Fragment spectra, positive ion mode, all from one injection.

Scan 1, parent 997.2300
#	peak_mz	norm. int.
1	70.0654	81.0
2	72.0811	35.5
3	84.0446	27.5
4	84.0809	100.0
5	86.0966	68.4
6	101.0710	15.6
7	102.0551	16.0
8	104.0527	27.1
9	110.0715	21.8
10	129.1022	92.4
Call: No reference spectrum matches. Formula: undetermined. Small ions: 129.1022 C6H13N2O+, 110.0715 C5H8N3+, 102.0551 C4H8NO2+, 101.0710 C4H9N2O+, 86.0966 C5H12N+, 84.0809 C5H10N+, 84.0446 C4H6NO+, 72.0811 C4H10N+, 70.0654 C4H8N+. Commonly read as 110.0715 (histidine immonium), 86.0966 (leucine or isoleucine immonium), 84.0809 (lysine or pipecolate immonium), though other structures fit. Retention time: 3.9 min.

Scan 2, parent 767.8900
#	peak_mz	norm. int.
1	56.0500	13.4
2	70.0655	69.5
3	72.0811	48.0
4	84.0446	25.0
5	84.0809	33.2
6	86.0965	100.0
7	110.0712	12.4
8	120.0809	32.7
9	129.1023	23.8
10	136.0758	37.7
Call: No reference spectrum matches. Formula: undetermined. Small ions: 136.0758 C8H10NO+, 129.1023 C6H13N2O+, 120.0809 C8H10N+, 110.0712 C5H8N3+, 86.0965 C5H12N+, 84.0809 C5H10N+, 84.0446 C4H6NO+, 72.0811 C4H10N+, 70.0655 C4H8N+, 56.0500 C3H6N+. Commonly read as 136.0758 (tyrosine immonium), 120.0809 (phenylalanine immonium), 86.0965 (leucine or isoleucine immonium), though other structures fit. Retention time: 5.6 min.

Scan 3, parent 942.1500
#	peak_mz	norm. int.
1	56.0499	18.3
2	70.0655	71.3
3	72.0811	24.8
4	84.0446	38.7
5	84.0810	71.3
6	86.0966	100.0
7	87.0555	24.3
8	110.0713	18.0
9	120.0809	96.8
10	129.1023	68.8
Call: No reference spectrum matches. Formula: undetermined. Small ions: 129.1023 C6H13N2O+, 120.0809 C8H10N+, 110.0713 C5H8N3+, 87.0555 C3H7N2O+, 86.0966 C5H12N+, 84.0810 C5H10N+, 84.0446 C4H6NO+, 72.0811 C4H10N+, 70.0655 C4H8N+, 56.0499 C3H6N+. Commonly read as 120.0809 (phenylalanine immonium), 110.0713 (histidine immonium), 86.0966 (leucine or isoleucine immonium), though other structures fit. Retention time: 4.4 min.

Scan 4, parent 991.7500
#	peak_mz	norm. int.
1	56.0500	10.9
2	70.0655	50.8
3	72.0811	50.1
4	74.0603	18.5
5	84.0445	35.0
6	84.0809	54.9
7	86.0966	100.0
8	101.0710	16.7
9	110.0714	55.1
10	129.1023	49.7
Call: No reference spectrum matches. Formula: undetermined. Small ions: 129.1023 C6H13N2O+, 110.0714 C5H8N3+, 101.0710 C4H9N2O+, 86.0966 C5H12N+, 84.0809 C5H10N+, 84.0445 C4H6NO+, 74.0603 C3H8NO+, 72.0811 C4H10N+, 70.0655 C4H8N+, 56.0500 C3H6N+. Commonly read as 110.0714 (histidine immonium), 86.0966 (leucine or isoleucine immonium), 84.0809 (lysine or pipecolate immonium), though other structures fit. Retention time: 3.8 min.

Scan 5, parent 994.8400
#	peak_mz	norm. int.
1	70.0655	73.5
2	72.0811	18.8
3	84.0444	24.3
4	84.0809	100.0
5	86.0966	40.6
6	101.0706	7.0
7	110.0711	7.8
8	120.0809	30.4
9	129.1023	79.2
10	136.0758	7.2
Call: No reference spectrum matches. Formula: undetermined. Small ions: 136.0758 C8H10NO+, 129.1023 C6H13N2O+, 120.0809 C8H10N+, 110.0711 C5H8N3+, 101.0706 C4H9N2O+, 86.0966 C5H12N+, 84.0809 C5H10N+, 84.0444 C4H6NO+, 72.0811 C4H10N+, 70.0655 C4H8N+. Commonly read as 120.0809 (phenylalanine immonium), 86.0966 (leucine or isoleucine immonium), 84.0809 (lysine or pipecolate immonium), though other structures fit. Retention time: 4.0 min.

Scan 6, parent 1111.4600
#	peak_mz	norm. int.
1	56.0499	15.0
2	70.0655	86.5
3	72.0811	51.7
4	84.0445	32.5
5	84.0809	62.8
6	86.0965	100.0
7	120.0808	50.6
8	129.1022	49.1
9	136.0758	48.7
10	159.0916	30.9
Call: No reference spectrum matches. Formula: undetermined. Small ions: 159.0916 C10H11N2+, 136.0758 C8H10NO+, 129.1022 C6H13N2O+, 120.0808 C8H10N+, 86.0965 C5H12N+, 84.0809 C5H10N+, 84.0445 C4H6NO+, 72.0811 C4H10N+, 70.0655 C4H8N+, 56.0499 C3H6N+. Commonly read as 159.0916 (tryptophan immonium), 136.0758 (tyrosine immonium), 120.0808 (phenylalanine immonium), though other structures fit. Retention time: 4.9 min.

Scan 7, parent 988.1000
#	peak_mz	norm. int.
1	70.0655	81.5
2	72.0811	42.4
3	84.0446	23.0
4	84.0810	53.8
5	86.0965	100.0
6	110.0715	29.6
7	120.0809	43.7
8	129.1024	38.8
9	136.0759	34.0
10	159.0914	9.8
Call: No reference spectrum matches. Formula: undetermined. Small ions: 159.0914 C10H11N2+, 136.0759 C8H10NO+, 129.1024 C6H13N2O+, 120.0809 C8H10N+, 110.0715 C5H8N3+, 86.0965 C5H12N+, 84.0810 C5H10N+, 84.0446 C4H6NO+, 72.0811 C4H10N+, 70.0655 C4H8N+. Commonly read as 136.0759 (tyrosine immonium), 120.0809 (phenylalanine immonium), 110.0715 (histidine immonium), though other structures fit. Retention time: 5.8 min.

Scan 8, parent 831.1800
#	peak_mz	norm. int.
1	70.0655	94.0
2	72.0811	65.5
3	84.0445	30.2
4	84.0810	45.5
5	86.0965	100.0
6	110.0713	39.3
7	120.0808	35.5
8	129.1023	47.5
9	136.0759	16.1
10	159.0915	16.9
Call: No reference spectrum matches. Formula: undetermined. Small ions: 159.0915 C10H11N2+, 136.0759 C8H10NO+, 129.1023 C6H13N2O+, 120.0808 C8H10N+, 110.0713 C5H8N3+, 86.0965 C5H12N+, 84.0810 C5H10N+, 84.0445 C4H6NO+, 72.0811 C4H10N+, 70.0655 C4H8N+. Commonly read as 159.0915 (tryptophan immonium), 136.0759 (tyrosine immonium), 120.0808 (phenylalanine immonium), though other structures fit. Retention time: 4.5 min.

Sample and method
Species: Mus musculus
Instrument: Q Exactive
Method: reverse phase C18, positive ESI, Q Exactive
Material: liver
Extract: methanol-water (1:1)
Title: ABX 3D Mouse Plates 1-16
Keywords: 3DMouse
